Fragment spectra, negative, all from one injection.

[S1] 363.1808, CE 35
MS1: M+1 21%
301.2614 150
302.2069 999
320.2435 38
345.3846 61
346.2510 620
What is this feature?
Tentative composition C20H27O6-. Much of the strong signal is not assigned to this ion. RT 3824 s.

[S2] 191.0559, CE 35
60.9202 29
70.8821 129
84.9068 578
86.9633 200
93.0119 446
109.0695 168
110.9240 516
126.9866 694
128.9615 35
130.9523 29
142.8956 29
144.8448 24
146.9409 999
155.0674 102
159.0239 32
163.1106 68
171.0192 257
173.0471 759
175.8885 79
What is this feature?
Tentative composition C7H11O6-. Much of the strong signal is not assigned to this ion. RT 3836 s.

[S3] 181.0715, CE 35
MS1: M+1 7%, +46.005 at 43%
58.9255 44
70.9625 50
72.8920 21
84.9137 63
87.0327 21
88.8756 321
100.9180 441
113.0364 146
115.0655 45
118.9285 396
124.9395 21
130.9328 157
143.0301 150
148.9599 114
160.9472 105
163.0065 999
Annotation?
Tentative composition C6H13O6-. Much of the strong signal is not assigned to this ion. RT 3839 s.

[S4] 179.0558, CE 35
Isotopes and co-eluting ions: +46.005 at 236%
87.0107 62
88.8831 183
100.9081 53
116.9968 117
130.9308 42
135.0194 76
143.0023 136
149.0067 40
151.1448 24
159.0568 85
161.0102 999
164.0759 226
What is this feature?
Tentative composition C6H11O6-. This scan alone may not settle the call. Much of the strong signal is not assigned to this ion. RT 3839 s.

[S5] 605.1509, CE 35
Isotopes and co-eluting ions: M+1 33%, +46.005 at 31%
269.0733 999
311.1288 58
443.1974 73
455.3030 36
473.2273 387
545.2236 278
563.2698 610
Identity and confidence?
Tentative composition C28H29O15-. This scan alone may not settle the call. Much of the strong signal is not assigned to this ion. RT 3843 s.

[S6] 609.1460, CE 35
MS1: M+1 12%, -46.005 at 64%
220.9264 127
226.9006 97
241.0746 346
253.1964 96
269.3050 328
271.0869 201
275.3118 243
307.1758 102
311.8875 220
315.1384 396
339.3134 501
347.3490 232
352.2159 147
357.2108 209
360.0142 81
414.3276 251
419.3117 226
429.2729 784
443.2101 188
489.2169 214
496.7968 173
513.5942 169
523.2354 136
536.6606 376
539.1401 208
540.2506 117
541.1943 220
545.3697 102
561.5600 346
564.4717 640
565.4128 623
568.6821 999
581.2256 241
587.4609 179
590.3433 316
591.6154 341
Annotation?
Tentative composition C27H29O16-. Much of the strong signal is not assigned to this ion. RT 3847 s.

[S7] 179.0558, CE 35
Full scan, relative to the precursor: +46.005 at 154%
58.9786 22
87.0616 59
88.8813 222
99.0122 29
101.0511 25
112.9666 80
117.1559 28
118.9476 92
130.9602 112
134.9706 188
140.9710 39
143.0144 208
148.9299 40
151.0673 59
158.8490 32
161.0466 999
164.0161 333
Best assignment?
C6H11O6-; most likely C6H12O6 as [M-H]-. No structure assigned. Much of the strong signal is not assigned to this ion. RT 3871 s.

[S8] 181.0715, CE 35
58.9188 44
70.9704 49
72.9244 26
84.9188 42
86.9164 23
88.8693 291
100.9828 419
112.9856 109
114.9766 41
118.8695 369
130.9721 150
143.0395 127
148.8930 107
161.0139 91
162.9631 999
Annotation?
Tentative composition C6H13O6-. This scan alone may not settle the call. Much of the strong signal is not assigned to this ion. The spectrum may be mixed. RT 3875 s.

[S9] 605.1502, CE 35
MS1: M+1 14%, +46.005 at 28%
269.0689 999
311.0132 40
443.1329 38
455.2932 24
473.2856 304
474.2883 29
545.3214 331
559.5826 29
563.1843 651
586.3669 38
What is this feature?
Tentative composition C28H29O15-. This scan alone may not settle the call. Much of the strong signal is not assigned to this ion. RT 3878 s.

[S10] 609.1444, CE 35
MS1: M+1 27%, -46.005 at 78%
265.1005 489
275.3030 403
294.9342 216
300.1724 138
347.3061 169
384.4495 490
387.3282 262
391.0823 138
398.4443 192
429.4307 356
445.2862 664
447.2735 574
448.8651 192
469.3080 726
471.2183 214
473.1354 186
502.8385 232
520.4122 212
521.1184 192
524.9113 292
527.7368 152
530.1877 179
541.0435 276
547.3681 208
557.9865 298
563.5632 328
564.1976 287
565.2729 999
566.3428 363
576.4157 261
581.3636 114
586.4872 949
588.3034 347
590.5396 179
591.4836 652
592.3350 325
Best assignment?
Tentative composition C27H29O16-. This ion alone may not settle the call. Much of the strong signal is not assigned to this ion. RT 3894 s.

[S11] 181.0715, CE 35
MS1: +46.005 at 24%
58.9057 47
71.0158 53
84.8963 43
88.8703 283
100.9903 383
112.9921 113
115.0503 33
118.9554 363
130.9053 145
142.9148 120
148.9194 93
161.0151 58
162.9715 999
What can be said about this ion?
Tentative composition C6H13O6-. Much of the strong signal is not assigned to this ion. RT 3908 s.

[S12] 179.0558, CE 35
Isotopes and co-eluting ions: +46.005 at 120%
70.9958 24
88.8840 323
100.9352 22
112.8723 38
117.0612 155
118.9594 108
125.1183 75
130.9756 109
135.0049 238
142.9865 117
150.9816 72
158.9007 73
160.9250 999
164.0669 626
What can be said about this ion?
Tentative composition C6H11O6-. This scan alone may not settle the call. Much of the strong signal is not assigned to this ion. RT 3922 s.

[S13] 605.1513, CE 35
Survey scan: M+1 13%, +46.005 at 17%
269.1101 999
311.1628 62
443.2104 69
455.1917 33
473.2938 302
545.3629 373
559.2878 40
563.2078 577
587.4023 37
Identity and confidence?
Tentative composition C28H29O15-. This scan alone may not settle the call. Much of the strong signal is not assigned to this ion. RT 3924 s.

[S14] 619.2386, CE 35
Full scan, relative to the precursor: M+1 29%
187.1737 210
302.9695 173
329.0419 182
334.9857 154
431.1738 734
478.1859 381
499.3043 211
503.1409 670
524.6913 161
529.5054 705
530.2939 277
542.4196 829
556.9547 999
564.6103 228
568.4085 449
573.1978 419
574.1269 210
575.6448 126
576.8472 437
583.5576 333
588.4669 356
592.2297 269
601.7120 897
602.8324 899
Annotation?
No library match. No confident formula. Mass differences fit HCN to 592.2297, C2H6O to 573.1978. RT 3929 s.

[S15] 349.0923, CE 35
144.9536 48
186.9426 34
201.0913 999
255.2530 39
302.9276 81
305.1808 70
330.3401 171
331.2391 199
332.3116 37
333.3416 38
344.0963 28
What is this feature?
Tentative composition C17H17O8-. RT 3937 s.
Fragment ions: m/z 201.0913 C13H13O2-

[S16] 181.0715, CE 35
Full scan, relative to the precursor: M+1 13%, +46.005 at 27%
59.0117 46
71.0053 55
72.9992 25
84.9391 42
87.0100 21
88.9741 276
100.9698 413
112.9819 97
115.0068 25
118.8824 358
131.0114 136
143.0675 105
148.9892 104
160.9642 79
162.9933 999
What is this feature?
Composition C6H13O6-; not identified further. This scan alone may not settle the call. Much of the strong signal is not assigned to this ion. RT 3939 s.

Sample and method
Listed for the study as a whole: Petroselinum crispum, blank sample
Acquired on: LTQ-FT (Thermo Fisher Scientific)
This injection: organism: Petroselinum crispum; treatment: cultivation shelf grown; tissue: shoot; cultivar: Paramount
Study: LC-MS analysis of parsley
